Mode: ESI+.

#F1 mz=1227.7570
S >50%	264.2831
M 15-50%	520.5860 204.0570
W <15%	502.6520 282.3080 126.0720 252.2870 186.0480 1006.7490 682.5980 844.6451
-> Ion formula C60H111N2O23+; adduct and structure open. A better scan would help confirm this. It comes off at 1391 s.

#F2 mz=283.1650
S >50%	142.0641 [C10H8N+]
M 15-50%	88.0520
W <15%	54.9170
-> Tentative composition C14H23N2O4+. A better scan would help confirm this. Estimated probability 0.73. It comes off at 1391 s.
Ranked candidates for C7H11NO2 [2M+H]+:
  1-morpholin-4-ylprop-2-en-1-one, C=CC(=O)N1CCOCC1, p=24%
  other, p=76%

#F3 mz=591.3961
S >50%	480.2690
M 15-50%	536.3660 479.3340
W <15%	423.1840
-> Tentative composition C38H56O3P+. A better scan would help confirm this. Much of the strong signal is not assigned to this ion. It comes off at 1391 s.

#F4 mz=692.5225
S >50%	184.0750 [C12H10NO+]
M 15-50%	185.0500
W <15%	186.1281 [C13H16N+] 102.1341
-> Probably PC 29:0, C37H74NO8P, as [M+H]+. Estimated probability 0.86. It comes off at 1391 s.

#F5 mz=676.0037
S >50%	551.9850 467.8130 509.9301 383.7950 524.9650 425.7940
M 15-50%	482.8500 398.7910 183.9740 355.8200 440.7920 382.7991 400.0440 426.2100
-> Reads as inorganic or metal-containing ion. Estimated probability 0.65. It comes off at 1392 s.

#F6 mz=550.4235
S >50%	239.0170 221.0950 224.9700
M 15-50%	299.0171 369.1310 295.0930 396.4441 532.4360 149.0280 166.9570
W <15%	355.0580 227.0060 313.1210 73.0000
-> Tentative composition C29H61NO6P+. Much of the strong signal is not assigned to this ion. It comes off at 1392 s.

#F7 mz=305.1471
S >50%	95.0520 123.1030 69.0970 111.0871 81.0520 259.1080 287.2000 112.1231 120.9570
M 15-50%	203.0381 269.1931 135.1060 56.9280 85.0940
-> Tentative composition C14H22N2NaO4+. This ion alone may not settle the call. Much of the strong signal is not assigned to this ion. It comes off at 1392 s.

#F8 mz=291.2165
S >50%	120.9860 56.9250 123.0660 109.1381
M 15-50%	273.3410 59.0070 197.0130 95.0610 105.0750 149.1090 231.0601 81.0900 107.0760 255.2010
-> Formula: undetermined. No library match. It comes off at 1393 s.

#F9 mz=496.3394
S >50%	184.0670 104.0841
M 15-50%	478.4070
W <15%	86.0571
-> Tentative composition C24H51NO7P+. Much of the strong signal is not assigned to this ion. It comes off at 1393 s.

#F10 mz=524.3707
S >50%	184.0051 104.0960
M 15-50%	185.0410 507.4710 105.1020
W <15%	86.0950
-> Tentative composition C26H55NO7P+. A better scan would help confirm this. Much of the strong signal is not assigned to this ion. It comes off at 1393 s.

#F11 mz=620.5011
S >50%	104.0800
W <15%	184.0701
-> Tentative composition C34H71NO6P+. Much of the strong signal is not assigned to this ion. It comes off at 1393 s.

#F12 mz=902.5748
S >50%	721.5291 [C46H74O4P+] 305.9011
M 15-50%	626.5750 627.5300 146.9321 845.3990 86.0810
W <15%	339.2680 [C24H35O+] 627.9590 184.0020 119.0701 [C5H11O3+] 367.3290 265.2000 [C13H29O5+] 306.3351
-> Tentatively the lipid PI 38:5 (C47H81O13P, [M+NH4]+). A better scan would help confirm this. Estimated probability 0.69. It comes off at 1393 s.

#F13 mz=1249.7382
S >50%	886.7080 885.7321
M 15-50%	1048.7250 884.7321
W <15%	1047.7220 [C53H104N2NaO16+] 388.0341 [C10H14NO15+] 1046.6040 184.1150 723.6360 886.0960 724.5630
-> [M+Na]+ of C60H110N2O23; a weak lead is CCCCCCCCCCCCCC=CC(O)C(COC1OC(CO)C(OC2OC(CO)C(OC3OC(CO)C(O)C(O)C3NC(C)=O)C(OC3OC(CO)C(O)C(O)C3O)C2O)C(O)C1O)NC(=O)CCCCCCCCCCCCCCC or something close to it. Class: Sphingolipids. A better scan would help confirm this. Estimated probability 0.52. It comes off at 1394 s.

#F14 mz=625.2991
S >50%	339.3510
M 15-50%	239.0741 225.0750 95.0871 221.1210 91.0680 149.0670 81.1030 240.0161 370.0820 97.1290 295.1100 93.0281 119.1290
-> Formula: undetermined. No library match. It comes off at 1394 s.

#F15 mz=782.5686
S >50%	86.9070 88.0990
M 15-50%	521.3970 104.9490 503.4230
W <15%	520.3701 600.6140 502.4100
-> Tentative composition C44H81NO8P+. Much of the strong signal is not assigned to this ion. It comes off at 1395 s.

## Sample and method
Sample origin: Homo sapiens
Mass spectrometer: Orbitrap Eclipse
Material: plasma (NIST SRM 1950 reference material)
Method: MS/MS in quadrupole linear ion trap
Data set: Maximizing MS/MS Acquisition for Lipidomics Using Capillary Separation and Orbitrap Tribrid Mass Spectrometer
